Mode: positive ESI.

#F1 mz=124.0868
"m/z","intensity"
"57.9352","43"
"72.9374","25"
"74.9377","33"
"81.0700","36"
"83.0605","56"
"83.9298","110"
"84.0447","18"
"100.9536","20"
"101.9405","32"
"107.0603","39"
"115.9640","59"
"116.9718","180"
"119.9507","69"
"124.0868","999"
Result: Likely inorganic or metal-containing ion. Estimated probability 0.80. Retention time: 617 s.

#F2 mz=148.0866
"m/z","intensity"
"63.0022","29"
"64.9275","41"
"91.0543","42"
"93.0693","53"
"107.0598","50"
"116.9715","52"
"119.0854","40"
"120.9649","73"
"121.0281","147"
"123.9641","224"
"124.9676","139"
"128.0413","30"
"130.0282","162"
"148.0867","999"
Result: Best ion formula, uncertain: C8H10N3+. This scan alone may not settle the call. Retention time: 620 s.

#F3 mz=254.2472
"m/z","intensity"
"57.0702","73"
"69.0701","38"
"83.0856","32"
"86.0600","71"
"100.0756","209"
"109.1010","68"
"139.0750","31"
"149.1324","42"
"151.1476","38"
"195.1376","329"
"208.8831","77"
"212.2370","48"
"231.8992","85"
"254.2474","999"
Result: C16H32NO+; most likely C16H31NO as [M+H]+. No structure assigned. Estimated probability 0.72. Retention time: 619 s.
Fragment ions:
- 57.0702 = C4H9+ loss of C12H23NO
- 69.0701 = C5H9+ loss of C11H23NO
- 83.0856 = C6H11+ loss of C10H21NO
- 86.0600 = C4H8NO+ loss of C12H24
- 100.0756 = C5H10NO+ loss of C11H22
- 109.1010 = C8H13+ loss of C8H19NO
- 151.1476 = C11H19+ loss of C5H13NO
- 212.2370 = C14H30N+ loss of C2H2O
- 254.2474 = precursor

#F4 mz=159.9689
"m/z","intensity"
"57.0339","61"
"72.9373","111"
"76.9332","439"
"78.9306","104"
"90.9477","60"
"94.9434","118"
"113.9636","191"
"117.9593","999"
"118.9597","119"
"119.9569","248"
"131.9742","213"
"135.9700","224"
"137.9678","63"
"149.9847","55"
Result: Likely inorganic or metal-containing ion. Estimated probability 0.80. Retention time: 615 s.

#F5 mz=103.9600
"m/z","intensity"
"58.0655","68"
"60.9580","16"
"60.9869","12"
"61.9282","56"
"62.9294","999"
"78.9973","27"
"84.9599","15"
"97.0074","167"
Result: Likely inorganic or metal-containing ion. Estimated probability 0.80. Retention time: 617 s.

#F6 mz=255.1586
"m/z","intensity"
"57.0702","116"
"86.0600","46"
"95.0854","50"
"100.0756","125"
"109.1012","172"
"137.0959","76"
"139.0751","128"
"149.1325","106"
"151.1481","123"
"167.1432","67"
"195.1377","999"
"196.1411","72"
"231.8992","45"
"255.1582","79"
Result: C14H23O4+; most likely C14H22O4 as [M+H]+. No structure assigned. Estimated probability 0.90. Retention time: 619 s.
Fragment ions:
- 57.0702 = C4H9+ loss of C10H14O4
- 95.0854 = C7H11+ loss of C7H12O4
- 109.1012 = C8H13+ loss of C6H10O4
- 137.0959 = C9H13O+ loss of C5H10O3
- 139.0751 = C8H11O2+ loss of C6H12O2
- 149.1325 = C11H17+ loss of C3H6O4
- 151.1481 = C11H19+ loss of C3H4O4
- 167.1432 = C11H19O+ loss of C3H4O3
- 195.1377 = C12H19O2+ loss of C2H4O2
- 255.1582 = precursor

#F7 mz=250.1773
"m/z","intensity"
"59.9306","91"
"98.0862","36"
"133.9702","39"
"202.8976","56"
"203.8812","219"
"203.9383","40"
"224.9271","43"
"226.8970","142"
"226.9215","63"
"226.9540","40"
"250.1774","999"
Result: Ion formula C13H25NNaO2+; adduct and structure open. Another ion of the same compound would help confirm this. Retention time: 616 s.

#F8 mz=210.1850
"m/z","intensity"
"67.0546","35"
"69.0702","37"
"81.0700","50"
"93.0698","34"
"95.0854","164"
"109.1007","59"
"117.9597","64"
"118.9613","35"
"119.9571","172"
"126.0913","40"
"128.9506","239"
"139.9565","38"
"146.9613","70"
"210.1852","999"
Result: Ion formula C13H24NO+; adduct and structure open. This scan alone may not settle the call. Retention time: 617 s.

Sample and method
MS platform: Q Exactive
Sample: run type: blank
Title: ABX 3D Mouse Plates 22-28
Keywords: 3DMouse
